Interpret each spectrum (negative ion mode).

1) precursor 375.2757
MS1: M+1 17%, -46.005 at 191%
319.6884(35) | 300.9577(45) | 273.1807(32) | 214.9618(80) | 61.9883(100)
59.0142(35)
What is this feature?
Best ion formula, uncertain: C20H39O6-. Much of the strong signal is not assigned to this ion. tR 14 s. Energy setting: 28.

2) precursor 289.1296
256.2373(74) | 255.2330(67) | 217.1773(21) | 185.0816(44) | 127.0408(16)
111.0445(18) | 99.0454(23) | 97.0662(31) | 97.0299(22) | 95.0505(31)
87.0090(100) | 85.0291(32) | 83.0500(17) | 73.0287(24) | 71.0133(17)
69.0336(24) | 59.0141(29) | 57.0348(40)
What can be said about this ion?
Best ion formula, uncertain: C13H21O7-. The spectrum may be mixed. tR 4 s. Energy setting: 28.

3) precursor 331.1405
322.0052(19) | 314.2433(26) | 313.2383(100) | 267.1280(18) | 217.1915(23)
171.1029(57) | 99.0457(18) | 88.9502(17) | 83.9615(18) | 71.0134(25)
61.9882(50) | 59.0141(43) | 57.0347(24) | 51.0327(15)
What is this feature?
Low-mass fragments fit 171.1029 C9H15O3-, 99.0457 C5H7O2-, 71.0134 C3H3O2-, 59.0141 C2H3O2-, 57.0347 C3H5O-. The spectrum may be mixed. tR 14 s. Energy setting: 28.

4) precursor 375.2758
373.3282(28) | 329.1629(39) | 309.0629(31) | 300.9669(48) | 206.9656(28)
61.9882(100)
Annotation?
Best ion formula, uncertain: C20H39O6-. Much of the strong signal is not assigned to this ion. The spectrum may be mixed. tR 5 s. Energy setting: 28.

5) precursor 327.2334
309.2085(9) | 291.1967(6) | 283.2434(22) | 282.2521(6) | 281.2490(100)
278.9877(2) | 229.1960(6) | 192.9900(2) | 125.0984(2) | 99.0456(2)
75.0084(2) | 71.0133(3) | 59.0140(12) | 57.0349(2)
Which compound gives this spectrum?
Ion formula C22H31O2-; adduct and structure open. Much of the strong signal is not assigned to this ion. The spectrum may be mixed. tR 2 s. Energy setting: 28.

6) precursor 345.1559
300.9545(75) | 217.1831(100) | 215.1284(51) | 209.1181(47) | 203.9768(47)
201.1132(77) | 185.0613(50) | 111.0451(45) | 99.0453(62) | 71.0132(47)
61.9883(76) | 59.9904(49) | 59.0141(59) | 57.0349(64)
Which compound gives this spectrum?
Best ion formula, uncertain: C16H25O8-. The spectrum may be mixed. tR 12 s. Energy setting: 28.

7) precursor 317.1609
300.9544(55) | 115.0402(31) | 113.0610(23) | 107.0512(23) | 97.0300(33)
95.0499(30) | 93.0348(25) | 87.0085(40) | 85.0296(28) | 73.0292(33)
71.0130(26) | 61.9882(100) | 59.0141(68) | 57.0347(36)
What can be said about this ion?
Best ion formula, uncertain: C15H25O7-. A better scan would help confirm this. The spectrum may be mixed. tR 13 s. Energy setting: 28.

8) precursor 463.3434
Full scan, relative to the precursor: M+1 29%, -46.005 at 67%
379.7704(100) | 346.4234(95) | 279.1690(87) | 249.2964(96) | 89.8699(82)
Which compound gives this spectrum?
Best ion formula, uncertain: C28H47O5-. tR 6 s. Energy setting: 28.

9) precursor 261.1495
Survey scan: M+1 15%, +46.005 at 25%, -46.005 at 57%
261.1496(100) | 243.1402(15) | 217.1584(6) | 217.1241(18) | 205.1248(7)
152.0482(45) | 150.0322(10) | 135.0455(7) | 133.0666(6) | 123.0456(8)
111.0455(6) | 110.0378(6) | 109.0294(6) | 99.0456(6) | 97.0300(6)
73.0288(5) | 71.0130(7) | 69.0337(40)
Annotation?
Mass differences fit H2O to 243.1402. Best ion formula, uncertain: C16H21O3-. Another ion of the same compound would help confirm this. tR 3 s. Energy setting: 28.

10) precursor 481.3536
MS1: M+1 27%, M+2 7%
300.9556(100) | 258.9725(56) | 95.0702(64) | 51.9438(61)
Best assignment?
Best ion formula, uncertain: C28H49O6-. Another ion of the same compound would help confirm this. Much of the strong signal is not assigned to this ion. tR 12 s. Energy setting: 28.

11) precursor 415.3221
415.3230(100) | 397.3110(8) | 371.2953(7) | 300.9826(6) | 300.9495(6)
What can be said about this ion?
Mass differences fit H2O to 397.3110. Likely formula C27H44O3 ([M-H]-, ion C27H43O3-). Class: Steroids and steroid derivatives. The spectrum may be mixed. tR 16 s. Energy setting: 28.
Structure candidates for C27H44O3 [M-H]-, most likely first: 0.37 Calcitriol, C=C1C(=CC=C2CCCC3(C)C2CCC3C(C)CCCC(C)(C)O)CC(O)CC1O; 0.11 Secalciferol, C=C1CCC(O)CC1=CC=C1CCCC2(C)C1CCC2C(C)CCC(O)C(C)(C)O; 0.05 C=C1CC(O)(O)C(O)CC1=CC=C1CCCC2(C)C1CCC2C(C)CCCC(C)C; 0.03 C=C1C(=CC=C2CCCC3(C)C2CCC3C(C)CCCC(C)C)CC(O)(O)CC1O; 0.44 none of these

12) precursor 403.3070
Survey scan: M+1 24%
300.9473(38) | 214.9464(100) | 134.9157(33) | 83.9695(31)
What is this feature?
Best ion formula, uncertain: C22H43O6-. Much of the strong signal is not assigned to this ion. tR 5 s. Energy setting: 28.

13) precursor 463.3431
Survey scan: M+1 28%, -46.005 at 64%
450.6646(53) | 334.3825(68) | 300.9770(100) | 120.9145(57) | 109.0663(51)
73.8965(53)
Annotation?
Best ion formula, uncertain: C28H47O5-. A better scan would help confirm this. tR 15 s. Energy setting: 28.

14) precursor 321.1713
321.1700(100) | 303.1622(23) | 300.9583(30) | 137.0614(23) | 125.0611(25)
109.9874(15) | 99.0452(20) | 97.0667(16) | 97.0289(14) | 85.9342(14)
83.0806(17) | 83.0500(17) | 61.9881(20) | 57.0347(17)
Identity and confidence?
Best ion formula, uncertain: C18H25O5-. The spectrum may be mixed. tR 7 s. Energy setting: 28.

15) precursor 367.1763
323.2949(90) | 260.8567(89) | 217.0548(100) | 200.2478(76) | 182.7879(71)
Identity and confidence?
Best ion formula, uncertain: C19H27O7-. Much of the strong signal is not assigned to this ion. The spectrum may be mixed. tR 7 s. Energy setting: 28.

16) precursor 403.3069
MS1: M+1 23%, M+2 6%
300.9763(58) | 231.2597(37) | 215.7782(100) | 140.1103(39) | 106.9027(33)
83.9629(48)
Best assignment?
Best ion formula, uncertain: C22H43O6-. A better scan would help confirm this. Much of the strong signal is not assigned to this ion. tR 13 s. Energy setting: 28.

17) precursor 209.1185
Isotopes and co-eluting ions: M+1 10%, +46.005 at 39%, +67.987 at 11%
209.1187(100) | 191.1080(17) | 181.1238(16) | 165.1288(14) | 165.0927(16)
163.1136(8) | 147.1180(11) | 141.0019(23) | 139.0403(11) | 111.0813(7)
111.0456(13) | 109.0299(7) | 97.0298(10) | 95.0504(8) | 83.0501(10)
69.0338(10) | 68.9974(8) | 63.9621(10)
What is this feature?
Mass differences fit H2O to 191.1080, CO to 181.1238, CO2 to 165.1288, CH2O2 to 163.1136. Ion formula C12H17O3-; adduct and structure open. tR 10 s. Energy setting: 28.

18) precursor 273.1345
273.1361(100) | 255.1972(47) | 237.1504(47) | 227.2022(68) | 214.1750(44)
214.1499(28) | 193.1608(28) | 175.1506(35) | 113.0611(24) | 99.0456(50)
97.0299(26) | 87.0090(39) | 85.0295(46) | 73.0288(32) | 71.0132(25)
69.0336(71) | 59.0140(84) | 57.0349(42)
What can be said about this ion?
Best ion formula, uncertain: C13H21O6-. The spectrum may be mixed. tR 14 s. Energy setting: 28.

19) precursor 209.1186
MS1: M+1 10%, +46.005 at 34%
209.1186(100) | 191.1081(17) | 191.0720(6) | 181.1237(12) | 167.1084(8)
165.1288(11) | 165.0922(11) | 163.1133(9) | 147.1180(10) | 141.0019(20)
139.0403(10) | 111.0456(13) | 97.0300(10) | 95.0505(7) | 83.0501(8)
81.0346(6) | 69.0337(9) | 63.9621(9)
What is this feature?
Mass differences fit H2O to 191.1081, CO to 181.1237, CO2 to 165.1288, CH2O2 to 163.1133. Ion formula C12H17O3-; adduct and structure open. tR 2 s. Energy setting: 28.

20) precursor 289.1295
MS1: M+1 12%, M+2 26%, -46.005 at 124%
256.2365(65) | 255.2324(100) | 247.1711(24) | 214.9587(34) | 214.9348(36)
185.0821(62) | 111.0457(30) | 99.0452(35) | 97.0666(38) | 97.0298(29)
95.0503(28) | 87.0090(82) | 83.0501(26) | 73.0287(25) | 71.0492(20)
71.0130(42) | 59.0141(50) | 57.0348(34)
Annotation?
Best ion formula, uncertain: C13H21O7-. tR 13 s. Energy setting: 28.

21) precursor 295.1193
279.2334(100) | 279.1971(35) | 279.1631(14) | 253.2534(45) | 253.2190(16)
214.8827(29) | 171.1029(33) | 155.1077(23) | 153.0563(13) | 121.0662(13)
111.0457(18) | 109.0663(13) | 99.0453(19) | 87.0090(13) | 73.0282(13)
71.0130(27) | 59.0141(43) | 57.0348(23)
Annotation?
Best ion formula, uncertain: C15H19O6-. The spectrum may be mixed. tR 16 s. Energy setting: 28.

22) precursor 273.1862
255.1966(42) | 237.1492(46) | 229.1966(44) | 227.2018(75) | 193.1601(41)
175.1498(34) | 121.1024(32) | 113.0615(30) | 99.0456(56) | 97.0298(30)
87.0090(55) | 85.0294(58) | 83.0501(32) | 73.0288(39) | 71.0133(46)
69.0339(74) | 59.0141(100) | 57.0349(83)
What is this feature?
Mass differences fit CO2 to 229.1966. Low-mass fragments fit 121.1024 C9H13-, 99.0456 C5H7O2-, 85.0294 C4H5O2-, 59.0141 C2H3O2-, 57.0349 C3H5O-. The spectrum may be mixed. tR 13 s. Energy setting: 28.

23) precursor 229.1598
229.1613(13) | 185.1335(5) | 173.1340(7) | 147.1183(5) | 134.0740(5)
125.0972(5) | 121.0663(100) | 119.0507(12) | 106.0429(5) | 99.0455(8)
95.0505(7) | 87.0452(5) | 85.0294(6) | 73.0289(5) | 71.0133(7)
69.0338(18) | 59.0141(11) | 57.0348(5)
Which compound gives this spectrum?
Best ion formula, uncertain: C16H21O-. The spectrum may be mixed. tR 11 s. Energy setting: 28.

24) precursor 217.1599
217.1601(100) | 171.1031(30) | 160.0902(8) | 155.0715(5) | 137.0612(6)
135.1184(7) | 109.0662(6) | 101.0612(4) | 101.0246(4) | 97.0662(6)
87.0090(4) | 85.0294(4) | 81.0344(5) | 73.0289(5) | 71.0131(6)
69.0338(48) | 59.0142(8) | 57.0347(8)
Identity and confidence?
Best ion formula, uncertain: C15H21O-. The spectrum may be mixed. tR 16 s. Energy setting: 28.

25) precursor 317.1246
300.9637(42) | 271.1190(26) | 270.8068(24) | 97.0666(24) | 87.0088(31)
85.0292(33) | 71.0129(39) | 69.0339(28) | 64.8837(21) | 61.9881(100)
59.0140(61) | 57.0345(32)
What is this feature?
Best ion formula, uncertain: C14H21O8-. The spectrum may be mixed. tR 5 s. Energy setting: 28.

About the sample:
Organism: Mus musculus
Mass spectrometer: Thermo Q Exactive HF hybrid Orbitrap
Run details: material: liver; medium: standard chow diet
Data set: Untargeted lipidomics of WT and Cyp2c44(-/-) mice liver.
